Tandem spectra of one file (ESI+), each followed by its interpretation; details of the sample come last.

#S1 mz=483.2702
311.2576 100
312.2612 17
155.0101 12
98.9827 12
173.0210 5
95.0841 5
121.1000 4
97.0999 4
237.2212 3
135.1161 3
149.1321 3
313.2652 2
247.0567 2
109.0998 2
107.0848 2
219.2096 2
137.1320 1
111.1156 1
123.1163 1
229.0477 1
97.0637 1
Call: A weak lead: LPG 16:1, C22H43O9P, [M+H]+. Eluted at 629 s.
Peak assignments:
95.0841 C7H11+
98.9827 H4O4P+
121.1000 C9H13+
311.2576 C19H35O3+ (C3H9O6P lost)

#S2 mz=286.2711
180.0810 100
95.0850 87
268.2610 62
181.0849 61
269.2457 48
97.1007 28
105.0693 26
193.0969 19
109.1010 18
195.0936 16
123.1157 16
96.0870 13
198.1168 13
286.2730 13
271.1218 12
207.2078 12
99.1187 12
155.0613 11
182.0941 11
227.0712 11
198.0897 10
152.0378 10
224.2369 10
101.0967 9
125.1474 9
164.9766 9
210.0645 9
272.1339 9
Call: Ion formula probably C17H36NO2+. Eluted at 670 s.
Peak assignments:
95.0850 C7H11+ (C10H25NO2 lost)
97.1007 C7H13+ (C10H23NO2 lost)
101.0967 C6H13O+ (C11H23NO lost)
105.0693 C8H9+ (C9H27NO2 lost)
109.1010 C8H13+ (C9H23NO2 lost)
123.1157 C9H15+ (C8H21NO2 lost)
207.2078 C15H27+ (C2H9NO2 lost)
224.2369 C15H30N+ (C2H6O2 lost)
268.2610 C17H34NO+ (H2O lost)
269.2457 C17H33O2+ (NH3 lost)
286.2730 precursor

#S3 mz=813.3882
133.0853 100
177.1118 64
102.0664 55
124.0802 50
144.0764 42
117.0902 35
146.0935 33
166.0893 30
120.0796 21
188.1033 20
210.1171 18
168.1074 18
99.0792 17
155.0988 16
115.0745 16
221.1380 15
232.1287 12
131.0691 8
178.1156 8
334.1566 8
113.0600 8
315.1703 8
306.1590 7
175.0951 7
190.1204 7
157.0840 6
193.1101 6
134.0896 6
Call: Ion formula probably C47H53N6O7+. Eluted at 617 s.
Peak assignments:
99.0792 C6H11O+
102.0664 C3H8N3O+
113.0600 C6H9O2+
115.0745 C6H11O2+
117.0902 C6H13O2+
120.0796 C8H10N+
131.0691 C6H11O3+
144.0764 C5H10N3O2+
190.1204 C12H16NO+
210.1171 C5H16N5O4+
232.1287 C9H18N3O4+
306.1590 C19H20N3O+

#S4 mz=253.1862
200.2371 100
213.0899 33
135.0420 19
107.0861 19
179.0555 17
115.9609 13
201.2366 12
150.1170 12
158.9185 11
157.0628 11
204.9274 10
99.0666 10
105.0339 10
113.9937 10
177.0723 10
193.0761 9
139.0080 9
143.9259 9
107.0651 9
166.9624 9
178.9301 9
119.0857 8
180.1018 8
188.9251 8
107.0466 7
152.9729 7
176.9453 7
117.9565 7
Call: No confident formula. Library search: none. Eluted at 663 s.

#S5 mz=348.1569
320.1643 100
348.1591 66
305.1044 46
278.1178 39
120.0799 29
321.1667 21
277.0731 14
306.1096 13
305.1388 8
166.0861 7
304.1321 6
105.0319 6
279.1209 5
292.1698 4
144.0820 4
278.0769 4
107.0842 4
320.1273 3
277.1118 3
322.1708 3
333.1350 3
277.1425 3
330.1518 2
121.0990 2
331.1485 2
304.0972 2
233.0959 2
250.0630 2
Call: Mass differences fit CO to 320.1643. Ranked ion formulas (unconfirmed): C22H22NO3+ (85% of fragment height). Assuming C22H22NO3+: main product ions: 320.1643 C21H22NO2+, 304.1321 C20H18NO2+, 292.1698 C20H22NO+, 278.1178 C18H16NO2+, 166.0861 C9H12NO2+, 120.0799 C8H10N+, 105.0319 C7H5O+. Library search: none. Eluted at 635 s.

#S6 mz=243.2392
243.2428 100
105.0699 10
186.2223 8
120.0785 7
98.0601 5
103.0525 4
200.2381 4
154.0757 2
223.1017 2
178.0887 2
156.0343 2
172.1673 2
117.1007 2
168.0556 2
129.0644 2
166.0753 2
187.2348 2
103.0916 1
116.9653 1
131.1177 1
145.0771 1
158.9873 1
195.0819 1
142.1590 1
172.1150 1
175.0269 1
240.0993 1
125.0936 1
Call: Small ions: 117.1007 C5H13N2O+. Ranked ion formulas (unconfirmed): C14H31N2O+ (57% of fragment height). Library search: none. Eluted at 641 s.

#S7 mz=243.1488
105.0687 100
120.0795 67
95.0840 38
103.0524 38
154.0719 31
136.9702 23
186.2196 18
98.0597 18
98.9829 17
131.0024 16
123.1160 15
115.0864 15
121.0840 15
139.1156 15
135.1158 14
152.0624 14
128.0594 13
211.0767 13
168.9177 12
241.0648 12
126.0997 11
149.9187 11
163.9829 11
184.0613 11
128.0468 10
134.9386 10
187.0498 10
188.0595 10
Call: Ion formula probably C15H19N2O+. Eluted at 634 s.
Peak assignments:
95.0840 C7H11+ (C8H8N2O lost)
98.0597 C5H8NO+ (C10H11N lost)
103.0524 C8H7+ (C7H12N2O lost)
105.0687 C8H9+ (C7H10N2O lost)
115.0864 C5H11N2O+ (C10H8 lost)
120.0795 C8H10N+ (C7H9NO lost)
123.1160 C9H15+ (C6H4N2O lost)
135.1158 C10H15+ (C5H4N2O lost)

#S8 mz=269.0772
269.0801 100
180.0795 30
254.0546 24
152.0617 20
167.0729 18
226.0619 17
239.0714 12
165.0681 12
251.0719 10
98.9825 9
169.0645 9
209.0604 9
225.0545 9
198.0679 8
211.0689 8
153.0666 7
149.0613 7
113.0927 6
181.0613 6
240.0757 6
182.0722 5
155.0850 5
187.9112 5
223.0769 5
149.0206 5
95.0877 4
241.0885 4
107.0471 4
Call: Ion formula probably C16H13O4+. Eluted at 630 s.
Peak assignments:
107.0471 C7H7O+ (C9H6O3 lost)
149.0206 C8H5O3+ (C8H8O lost)
155.0850 C12H11+ (C4H2O4 lost)
165.0681 C13H9+ (C3H4O4 lost)
169.0645 C12H9O+ (C4H4O3 lost)
209.0604 C14H9O2+ (C2H4O2 lost)
225.0545 C14H9O3+ (C2H4O lost)
239.0714 C15H11O3+ (CH2O lost)
269.0801 precursor

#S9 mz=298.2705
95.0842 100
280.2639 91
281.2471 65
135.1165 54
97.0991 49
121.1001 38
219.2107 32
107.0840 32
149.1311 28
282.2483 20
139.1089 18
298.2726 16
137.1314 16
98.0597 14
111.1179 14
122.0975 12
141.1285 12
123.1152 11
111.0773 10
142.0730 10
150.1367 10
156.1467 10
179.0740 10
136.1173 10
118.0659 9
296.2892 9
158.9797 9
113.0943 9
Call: A weak lead: NAE 16:1, C18H35NO2, [M+H]+. Eluted at 665 s.
Peak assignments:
95.0842 C7H11+
97.0991 C7H13+
98.0597 C5H8NO+
107.0840 C8H11+ (C10H25NO2 lost)
111.1179 C8H15+ (C10H21NO2 lost)
113.0943 C7H13O+ (C11H23NO lost)
121.1001 C9H13+ (C9H23NO2 lost)
122.0975 C8H12N+ (C10H24O2 lost)
123.1152 C9H15+ (C9H21NO2 lost)
135.1165 C10H15+ (C8H21NO2 lost)
137.1314 C10H17+ (C8H19NO2 lost)
141.1285 C9H17O+ (C9H19NO lost)
149.1311 C11H17+ (C7H19NO2 lost)
219.2107 C16H27+ (C2H9NO2 lost)
280.2639 C18H34NO+ (H2O lost)
281.2471 C18H33O2+ (NH3 lost)
298.2726 precursor

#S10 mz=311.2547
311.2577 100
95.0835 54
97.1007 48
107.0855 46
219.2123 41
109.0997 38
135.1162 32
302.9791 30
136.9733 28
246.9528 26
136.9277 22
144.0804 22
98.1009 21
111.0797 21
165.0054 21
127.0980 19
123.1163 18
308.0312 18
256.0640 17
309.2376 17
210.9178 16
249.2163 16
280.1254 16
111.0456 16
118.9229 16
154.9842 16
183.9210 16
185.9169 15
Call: Ion formula probably C19H35O3+. Some main peaks are unassigned, so the spectrum may be mixed. Eluted at 627 s.

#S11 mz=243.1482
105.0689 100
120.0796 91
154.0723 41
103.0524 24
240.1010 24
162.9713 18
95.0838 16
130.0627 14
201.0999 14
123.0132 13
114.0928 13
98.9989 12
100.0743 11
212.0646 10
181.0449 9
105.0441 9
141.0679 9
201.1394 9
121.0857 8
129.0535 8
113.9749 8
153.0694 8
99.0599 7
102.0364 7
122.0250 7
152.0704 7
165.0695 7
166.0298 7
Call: Ion formula probably C15H19N2O+. Eluted at 605 s.
Peak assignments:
95.0838 C7H11+ (C8H8N2O lost)
100.0743 C5H10NO+ (C10H9N lost)
103.0524 C8H7+ (C7H12N2O lost)
105.0441 C6H5N2+ (C9H14O lost)
105.0689 C8H9+ (C7H10N2O lost)
120.0796 C8H10N+ (C7H9NO lost)
130.0627 C9H8N+ (C6H11NO lost)
141.0679 C11H9+ (C4H10N2O lost)
153.0694 C12H9+ (C3H10N2O lost)
165.0695 C13H9+ (C2H10N2O lost)
201.0999 C12H13N2O+ (C3H6 lost)
201.1394 C13H17N2+ (C2H2O lost)

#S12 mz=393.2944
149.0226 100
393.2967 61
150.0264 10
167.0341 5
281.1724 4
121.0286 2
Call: Ion C22H42NaO4+, likely [M+Na]+ of C22H42O4; structure open. Eluted at 868 s.

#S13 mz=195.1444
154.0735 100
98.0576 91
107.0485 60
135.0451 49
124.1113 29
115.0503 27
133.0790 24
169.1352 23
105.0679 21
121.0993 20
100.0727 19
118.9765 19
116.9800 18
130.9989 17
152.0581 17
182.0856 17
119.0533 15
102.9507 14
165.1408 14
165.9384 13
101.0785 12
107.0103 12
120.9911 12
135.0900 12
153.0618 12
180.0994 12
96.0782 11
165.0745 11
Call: No confident formula. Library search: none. Eluted at 631 s.

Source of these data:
Source: Photorhabdus or Xenorhabdus
Instrument: impact
Study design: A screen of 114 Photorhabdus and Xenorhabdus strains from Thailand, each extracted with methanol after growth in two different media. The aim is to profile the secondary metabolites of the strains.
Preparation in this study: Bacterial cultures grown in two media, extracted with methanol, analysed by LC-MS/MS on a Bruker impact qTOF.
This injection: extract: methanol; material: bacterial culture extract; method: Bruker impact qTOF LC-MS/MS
Study: PhotoXeno Thai screen
Tags: Thailand, Bacteria, Xenorhabdus, Photorhabdus
